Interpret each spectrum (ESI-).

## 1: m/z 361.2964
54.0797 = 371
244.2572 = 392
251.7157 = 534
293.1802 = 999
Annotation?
Tentative composition C20H41O5-. Much of the strong signal is not assigned to this ion. Retention time: 14.8 min. Collision energy 30.

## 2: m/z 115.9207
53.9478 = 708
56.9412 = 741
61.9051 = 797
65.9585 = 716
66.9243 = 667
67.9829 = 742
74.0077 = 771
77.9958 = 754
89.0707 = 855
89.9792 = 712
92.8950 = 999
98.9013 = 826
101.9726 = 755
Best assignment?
Reads as inorganic or metal-containing ion. Retention time: 16.9 min. Collision energy 30.

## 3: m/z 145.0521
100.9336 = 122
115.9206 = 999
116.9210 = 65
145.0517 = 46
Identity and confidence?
Reads as inorganic or metal-containing ion. The spectrum may be mixed. Retention time: 17.1 min. Collision energy 30.

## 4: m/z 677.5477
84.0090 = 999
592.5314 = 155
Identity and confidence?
Formula candidates: C40H73N2O6- (score 0.81, explains 76%). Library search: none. Retention time: 17.5 min. Collision energy 30.

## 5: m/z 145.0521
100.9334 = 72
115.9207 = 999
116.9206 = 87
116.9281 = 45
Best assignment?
Reads as inorganic or metal-containing ion. The spectrum may be mixed. Retention time: 17.8 min. Collision energy 30.

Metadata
Instrument: Thermo Scientific Q Exactive Plus
Repository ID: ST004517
